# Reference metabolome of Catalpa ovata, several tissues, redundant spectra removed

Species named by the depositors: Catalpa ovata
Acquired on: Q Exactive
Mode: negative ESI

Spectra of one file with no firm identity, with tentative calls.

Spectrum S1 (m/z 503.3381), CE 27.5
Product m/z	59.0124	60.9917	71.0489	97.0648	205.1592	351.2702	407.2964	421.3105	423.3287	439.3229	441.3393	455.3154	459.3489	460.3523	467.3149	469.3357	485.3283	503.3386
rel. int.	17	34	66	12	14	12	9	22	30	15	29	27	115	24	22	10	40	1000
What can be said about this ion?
The ion is C30H47O6-.

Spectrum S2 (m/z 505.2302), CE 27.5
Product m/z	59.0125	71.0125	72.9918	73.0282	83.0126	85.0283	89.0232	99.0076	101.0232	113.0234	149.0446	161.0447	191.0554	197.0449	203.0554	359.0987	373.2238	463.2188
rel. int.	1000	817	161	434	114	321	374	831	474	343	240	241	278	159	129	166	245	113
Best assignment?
Formula candidates: C24H33N4O8- 0.09.

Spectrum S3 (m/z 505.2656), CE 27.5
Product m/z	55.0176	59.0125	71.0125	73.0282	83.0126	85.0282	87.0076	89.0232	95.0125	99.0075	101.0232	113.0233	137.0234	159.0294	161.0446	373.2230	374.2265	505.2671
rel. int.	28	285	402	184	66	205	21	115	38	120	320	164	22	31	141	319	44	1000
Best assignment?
Formula candidates: C25H37N4O7- 0.09.

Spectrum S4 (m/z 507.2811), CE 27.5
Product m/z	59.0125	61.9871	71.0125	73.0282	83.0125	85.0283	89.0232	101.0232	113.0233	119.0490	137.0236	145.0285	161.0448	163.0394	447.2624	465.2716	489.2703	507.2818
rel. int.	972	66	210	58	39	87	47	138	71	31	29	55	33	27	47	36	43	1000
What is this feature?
Formula candidates: C25H39N4O7- 0.13.

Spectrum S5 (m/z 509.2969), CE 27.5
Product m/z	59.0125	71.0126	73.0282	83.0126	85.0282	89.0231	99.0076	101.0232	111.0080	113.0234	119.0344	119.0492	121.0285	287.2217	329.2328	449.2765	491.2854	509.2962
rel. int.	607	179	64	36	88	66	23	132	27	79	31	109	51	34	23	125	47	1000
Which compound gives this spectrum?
Mass differences fit C2H4O2 to 449.2765. Formula candidates: C25H41N4O7- 0.33.

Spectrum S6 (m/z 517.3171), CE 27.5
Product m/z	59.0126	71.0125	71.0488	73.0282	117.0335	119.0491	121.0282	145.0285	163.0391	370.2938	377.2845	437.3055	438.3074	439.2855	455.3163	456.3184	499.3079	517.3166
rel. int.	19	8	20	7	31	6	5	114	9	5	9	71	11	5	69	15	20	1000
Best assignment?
Mass differences fit H2O to 499.3079.

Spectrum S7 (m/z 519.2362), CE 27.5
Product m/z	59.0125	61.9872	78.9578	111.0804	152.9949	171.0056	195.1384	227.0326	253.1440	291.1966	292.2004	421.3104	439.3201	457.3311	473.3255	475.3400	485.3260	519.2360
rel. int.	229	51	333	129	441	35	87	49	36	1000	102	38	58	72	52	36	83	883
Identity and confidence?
Ion formula probably C24H40O10P-.

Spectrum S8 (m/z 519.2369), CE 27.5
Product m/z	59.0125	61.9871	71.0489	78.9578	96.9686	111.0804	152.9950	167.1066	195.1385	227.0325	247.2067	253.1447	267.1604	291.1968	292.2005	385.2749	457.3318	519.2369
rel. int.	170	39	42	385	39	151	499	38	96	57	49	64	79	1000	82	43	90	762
ann	-	-	-	-	-	-	C3H6O5P-	-	C12H19O2-	C6H12O7P-	C17H27O-	C14H21O4-	C15H23O4-	C18H27O3-	-	-	-	precursor
Which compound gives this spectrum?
Ion formula probably C24H40O10P-.

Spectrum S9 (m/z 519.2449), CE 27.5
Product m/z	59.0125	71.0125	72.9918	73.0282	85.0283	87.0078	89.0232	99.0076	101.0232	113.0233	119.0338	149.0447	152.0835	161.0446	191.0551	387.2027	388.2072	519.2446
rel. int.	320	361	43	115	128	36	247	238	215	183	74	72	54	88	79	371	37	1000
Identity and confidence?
Mass differences fit C5H8O4 to 387.2027. Fragments with one fitting formula: 152.0835 C7H10N3O-. Formula candidates: C25H35N4O8- 0.09.

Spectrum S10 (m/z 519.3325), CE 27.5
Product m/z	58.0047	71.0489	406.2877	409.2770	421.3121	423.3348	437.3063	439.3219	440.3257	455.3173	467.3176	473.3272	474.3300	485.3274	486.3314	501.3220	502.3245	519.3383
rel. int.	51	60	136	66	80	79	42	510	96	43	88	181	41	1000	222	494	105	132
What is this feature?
The ion is C30H47O7-.

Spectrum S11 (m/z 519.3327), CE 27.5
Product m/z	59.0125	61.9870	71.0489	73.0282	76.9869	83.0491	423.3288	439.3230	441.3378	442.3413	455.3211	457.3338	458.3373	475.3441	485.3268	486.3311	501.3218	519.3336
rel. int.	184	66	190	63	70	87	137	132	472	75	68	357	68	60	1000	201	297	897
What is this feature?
The ion is C30H47O7-.

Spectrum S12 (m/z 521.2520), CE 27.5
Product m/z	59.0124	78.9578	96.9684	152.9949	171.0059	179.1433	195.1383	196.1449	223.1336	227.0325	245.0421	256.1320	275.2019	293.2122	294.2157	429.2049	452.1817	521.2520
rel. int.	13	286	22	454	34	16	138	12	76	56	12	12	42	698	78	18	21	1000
ann	-	-	-	-	C3H8O6P-	-	C12H19O2-	-	C13H19O3-	C6H12O7P-	-	-	C18H27O2-	C18H29O3-	-	-	-	precursor
What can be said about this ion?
A weak lead: LPG 18:3;O, C24H43O10P, [M-H]-.

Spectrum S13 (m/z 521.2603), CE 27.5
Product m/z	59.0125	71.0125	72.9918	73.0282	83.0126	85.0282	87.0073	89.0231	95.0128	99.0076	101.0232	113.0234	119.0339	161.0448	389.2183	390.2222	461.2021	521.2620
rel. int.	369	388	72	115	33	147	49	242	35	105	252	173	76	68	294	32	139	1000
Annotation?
Ion formula probably C24H41O12-. The call may need more than this one scan.

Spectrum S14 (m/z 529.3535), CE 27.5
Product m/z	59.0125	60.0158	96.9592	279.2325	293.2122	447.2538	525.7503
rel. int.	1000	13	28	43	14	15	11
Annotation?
Likely formula C32H50O6 ([M-H]-, ion C32H49O6-).

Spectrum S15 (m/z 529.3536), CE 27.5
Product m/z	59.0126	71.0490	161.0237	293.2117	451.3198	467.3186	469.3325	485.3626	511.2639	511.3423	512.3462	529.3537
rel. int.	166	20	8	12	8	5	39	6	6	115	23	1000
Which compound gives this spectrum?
The ion is C32H49O6-.

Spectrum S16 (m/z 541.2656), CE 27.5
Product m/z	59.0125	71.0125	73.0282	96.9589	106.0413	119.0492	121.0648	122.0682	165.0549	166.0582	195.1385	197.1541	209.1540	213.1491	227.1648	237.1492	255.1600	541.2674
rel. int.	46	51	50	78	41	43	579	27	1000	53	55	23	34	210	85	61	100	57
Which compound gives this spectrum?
Formula candidates: C28H37N4O7- 0.08.

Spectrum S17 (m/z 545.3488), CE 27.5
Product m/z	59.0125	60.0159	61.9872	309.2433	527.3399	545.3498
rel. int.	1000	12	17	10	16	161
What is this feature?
Formula candidates: C33H45N4O3- 0.24.

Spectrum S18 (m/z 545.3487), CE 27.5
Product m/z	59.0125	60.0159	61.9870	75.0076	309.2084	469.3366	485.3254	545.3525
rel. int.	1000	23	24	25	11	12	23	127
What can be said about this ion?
Formula candidates: C33H45N4O3- 0.10.

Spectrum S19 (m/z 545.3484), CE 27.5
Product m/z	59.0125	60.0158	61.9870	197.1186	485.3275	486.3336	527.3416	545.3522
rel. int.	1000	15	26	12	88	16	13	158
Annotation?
Formula candidates: C33H45N4O3- 0.10.

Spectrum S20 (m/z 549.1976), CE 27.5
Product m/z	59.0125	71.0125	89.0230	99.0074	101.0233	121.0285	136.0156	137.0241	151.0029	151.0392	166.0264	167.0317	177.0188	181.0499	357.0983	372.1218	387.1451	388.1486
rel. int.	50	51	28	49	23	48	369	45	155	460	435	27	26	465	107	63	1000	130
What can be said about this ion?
Mass differences fit C6H10O5 to 387.1451. Fragments with one fitting formula: 166.0264 C6H4N3O3-.

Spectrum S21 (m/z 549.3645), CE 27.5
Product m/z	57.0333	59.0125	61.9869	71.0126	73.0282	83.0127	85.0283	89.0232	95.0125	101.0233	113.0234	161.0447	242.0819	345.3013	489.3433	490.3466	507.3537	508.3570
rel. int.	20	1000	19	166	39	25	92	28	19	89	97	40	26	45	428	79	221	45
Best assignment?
Mass differences fit C2H2O to 507.3537, C2H4O2 to 489.3433.

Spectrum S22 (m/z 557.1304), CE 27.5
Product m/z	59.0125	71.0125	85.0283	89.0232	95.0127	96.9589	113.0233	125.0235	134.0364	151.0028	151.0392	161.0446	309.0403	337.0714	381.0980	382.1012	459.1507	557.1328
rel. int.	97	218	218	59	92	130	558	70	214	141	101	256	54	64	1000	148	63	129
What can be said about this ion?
Mass differences fit C6H8O6 to 381.0980. Formula candidates: C28H21N4O9- 0.10.

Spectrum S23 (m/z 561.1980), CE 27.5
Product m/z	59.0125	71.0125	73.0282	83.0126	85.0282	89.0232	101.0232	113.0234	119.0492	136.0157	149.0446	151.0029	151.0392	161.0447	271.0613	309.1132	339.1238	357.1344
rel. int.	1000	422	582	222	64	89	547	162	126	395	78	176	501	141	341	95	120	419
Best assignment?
Formula candidates: C29H29N4O8- 0.12.

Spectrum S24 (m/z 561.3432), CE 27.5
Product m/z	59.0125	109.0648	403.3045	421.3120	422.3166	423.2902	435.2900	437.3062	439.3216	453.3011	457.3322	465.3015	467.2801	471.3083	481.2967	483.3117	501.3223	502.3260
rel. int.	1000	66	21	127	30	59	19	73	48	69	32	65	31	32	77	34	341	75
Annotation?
The ion is C32H49O8-.

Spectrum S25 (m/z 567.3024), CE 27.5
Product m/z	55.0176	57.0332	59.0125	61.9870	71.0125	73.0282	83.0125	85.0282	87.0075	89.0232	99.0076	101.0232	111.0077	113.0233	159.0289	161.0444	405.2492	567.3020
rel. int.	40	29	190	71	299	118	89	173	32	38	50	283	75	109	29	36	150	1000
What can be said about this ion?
Formula candidates: C27H43N4O9- 0.12.
